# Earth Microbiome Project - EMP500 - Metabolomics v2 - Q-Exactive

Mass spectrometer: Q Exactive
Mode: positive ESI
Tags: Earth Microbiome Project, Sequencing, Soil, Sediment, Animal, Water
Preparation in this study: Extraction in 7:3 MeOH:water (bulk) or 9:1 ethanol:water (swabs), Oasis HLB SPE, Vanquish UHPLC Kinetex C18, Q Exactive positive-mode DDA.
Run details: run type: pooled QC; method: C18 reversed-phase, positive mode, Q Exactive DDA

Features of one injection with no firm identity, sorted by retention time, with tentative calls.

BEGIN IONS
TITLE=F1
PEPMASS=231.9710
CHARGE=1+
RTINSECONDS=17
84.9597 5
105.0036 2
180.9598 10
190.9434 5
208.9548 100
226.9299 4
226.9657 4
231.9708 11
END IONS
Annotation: Likely inorganic or metal-containing ion. Estimated probability 0.80.

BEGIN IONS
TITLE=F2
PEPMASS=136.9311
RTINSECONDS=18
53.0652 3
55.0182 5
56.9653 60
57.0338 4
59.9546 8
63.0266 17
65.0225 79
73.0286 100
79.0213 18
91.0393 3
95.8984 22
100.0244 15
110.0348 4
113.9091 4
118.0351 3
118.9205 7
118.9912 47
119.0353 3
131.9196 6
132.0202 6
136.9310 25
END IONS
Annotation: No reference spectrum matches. No formula scored well. Losses from the precursor: HPO3 to 56.9653.

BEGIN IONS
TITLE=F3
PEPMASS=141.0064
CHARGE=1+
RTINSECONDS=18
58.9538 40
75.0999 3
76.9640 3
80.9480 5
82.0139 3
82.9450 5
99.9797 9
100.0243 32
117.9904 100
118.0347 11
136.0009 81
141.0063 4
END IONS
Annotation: Reads as magnesium adduct ion (MgC4H6N2Cl+). Estimated probability 0.69.
